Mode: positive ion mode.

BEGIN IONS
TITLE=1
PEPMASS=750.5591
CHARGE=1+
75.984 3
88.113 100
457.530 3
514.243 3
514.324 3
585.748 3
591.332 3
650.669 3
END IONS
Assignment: Low-mass fragments fit 88.113 C5H14N+. Tentative formulas, best first: C47H77NO4P+ (score 0.22, explains 53%). tR 1067 s. Energy setting: 25.

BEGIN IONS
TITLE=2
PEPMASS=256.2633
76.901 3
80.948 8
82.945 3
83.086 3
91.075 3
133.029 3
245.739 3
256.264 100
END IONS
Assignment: Ion formula probably C16H34NO+. This ion alone may not settle the call. tR 1073 s. Energy setting: 25.

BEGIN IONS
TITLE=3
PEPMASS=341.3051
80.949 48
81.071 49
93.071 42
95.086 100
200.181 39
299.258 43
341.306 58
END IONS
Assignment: Ion formula probably C21H41O3+. tR 1128 s. Energy setting: 25.

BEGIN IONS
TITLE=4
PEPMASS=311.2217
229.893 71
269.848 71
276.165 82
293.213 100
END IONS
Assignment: Losses from the precursor: H2O to 293.213. Ion formula probably C18H31O4+. Much of the strong signal is not assigned to this ion. tR 1351 s. Energy setting: 25.

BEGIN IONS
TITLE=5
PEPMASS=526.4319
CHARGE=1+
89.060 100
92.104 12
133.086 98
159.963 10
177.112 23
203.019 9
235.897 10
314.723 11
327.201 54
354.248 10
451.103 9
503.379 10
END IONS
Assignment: Likely formula C27H56O8 ([M+NH4]+, ion C27H60NO8+). Likely class: Organooxygen compounds. A better scan would help confirm this. tR 1085 s. Energy setting: 25.
Possible structures for C27H56O8 [M+NH4]+ (probability): CCCCCCCCCCCCCOCCOCCOCCOCCOCCOCCOCCO, p=27%; CC(C)CCCCCCCCCCOCCOCCOCCOCCOCCOCCOCCO, p=6%; CCCCCCCCCCCC(C)OCCOCCOCCOCCOCCOCCOCCO (in silico), p=4%; something else, p=63%

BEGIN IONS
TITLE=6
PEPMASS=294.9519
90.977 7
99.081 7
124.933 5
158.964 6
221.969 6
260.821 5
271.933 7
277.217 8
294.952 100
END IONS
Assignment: Likely inorganic or metal-containing ion. tR 1225 s. Energy setting: 25.

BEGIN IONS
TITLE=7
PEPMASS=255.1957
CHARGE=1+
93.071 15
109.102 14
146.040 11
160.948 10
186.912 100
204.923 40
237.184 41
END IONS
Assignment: Ion formula probably C15H27O3+. A better scan would help confirm this. Much of the strong signal is not assigned to this ion. The spectrum may be mixed. tR 1372 s. Energy setting: 25.

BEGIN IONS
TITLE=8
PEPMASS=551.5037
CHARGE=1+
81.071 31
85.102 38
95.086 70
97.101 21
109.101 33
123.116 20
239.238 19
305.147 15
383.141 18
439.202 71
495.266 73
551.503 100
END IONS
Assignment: Ion formula C35H67O4+; adduct and structure open. Likely class: Glycerolipids. tR 1063 s. Energy setting: 25.

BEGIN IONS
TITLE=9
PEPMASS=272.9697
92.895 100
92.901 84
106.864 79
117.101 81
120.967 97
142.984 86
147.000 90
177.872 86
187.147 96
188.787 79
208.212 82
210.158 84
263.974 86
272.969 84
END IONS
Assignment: Likely inorganic or metal-containing ion. tR 1187 s. Energy setting: 25.

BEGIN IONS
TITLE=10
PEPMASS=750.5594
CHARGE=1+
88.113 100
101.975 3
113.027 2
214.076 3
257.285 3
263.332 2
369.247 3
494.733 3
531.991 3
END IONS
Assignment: Low-mass fragments fit 88.113 C5H14N+. Tentative formulas, best first: C47H77NO4P+ (score 0.24, explains 79%). tR 1098 s. Energy setting: 25.

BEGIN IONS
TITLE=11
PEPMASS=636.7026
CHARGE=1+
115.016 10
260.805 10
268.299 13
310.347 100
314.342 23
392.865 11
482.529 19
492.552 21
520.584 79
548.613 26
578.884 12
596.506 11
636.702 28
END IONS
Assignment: Tentative formulas, best first: C43H90NO+ (score 0.75, explains 41%). tR 1075 s. Energy setting: 25.

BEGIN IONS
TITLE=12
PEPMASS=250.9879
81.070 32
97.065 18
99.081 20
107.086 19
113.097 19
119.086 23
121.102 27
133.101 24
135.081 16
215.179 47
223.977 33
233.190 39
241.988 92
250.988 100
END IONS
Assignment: Losses from the precursor: HCN to 223.977. The spectrum may be mixed. tR 1417 s. Energy setting: 25.

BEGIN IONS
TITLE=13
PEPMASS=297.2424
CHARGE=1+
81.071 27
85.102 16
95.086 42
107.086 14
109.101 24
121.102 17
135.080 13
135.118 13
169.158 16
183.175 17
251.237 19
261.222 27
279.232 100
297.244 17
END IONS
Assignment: Losses from the precursor: H2O to 279.232, 2 H2O to 261.222, CH2O2 to 251.237. Ion formula C18H33O3+; adduct and structure open. tR 1029 s. Energy setting: 25.

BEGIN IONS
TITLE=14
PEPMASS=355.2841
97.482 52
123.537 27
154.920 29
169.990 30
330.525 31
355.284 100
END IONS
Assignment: Ion formula probably C21H39O4+. A better scan would help confirm this. Much of the strong signal is not assigned to this ion. tR 1408 s. Energy setting: 25.

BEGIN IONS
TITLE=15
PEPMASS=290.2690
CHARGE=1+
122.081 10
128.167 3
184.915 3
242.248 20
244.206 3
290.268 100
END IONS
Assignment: Low-mass fragments fit 122.081 C4H12NO3+. Tentative formulas, best first: C16H36NO3+ (score 0.73, explains 58%). tR 1077 s. Energy setting: 25.

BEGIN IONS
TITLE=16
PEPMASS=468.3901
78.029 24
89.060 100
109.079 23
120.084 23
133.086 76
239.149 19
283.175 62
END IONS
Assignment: Likely formula C24H50O7 ([M+NH4]+, ion C24H54NO7+). Likely class: Organooxygen compounds. tR 1075 s. Energy setting: 25.
Possible structures for C24H50O7 [M+NH4]+ (probability): Hexaethylene glycol monododecyl ether, CCCCCCCCCCCCOCCOCCOCCOCCOCCOCCO, p=14%; CCCCCCCCCCC(C)OCCOCCOCCOCCOCCOCCO (in silico), p=10%; CC(C)CC(C)CC(CC(C)C)OCCOCCOCCOCCOCCOCCO, p=5%; something else, p=71%

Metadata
Sample origin: Homo sapiens
Mass spectrometer: Thermo Q Exactive Orbitrap
This injection: blank or medium control
This injection: medium: DMEM with 10% fetal bovine serum; extract: methanol-chloroform lipid extraction; genotype: control shRNA (shNC); method: positive ion mode; strain: RCC4; material: renal cancer cells
Dataset: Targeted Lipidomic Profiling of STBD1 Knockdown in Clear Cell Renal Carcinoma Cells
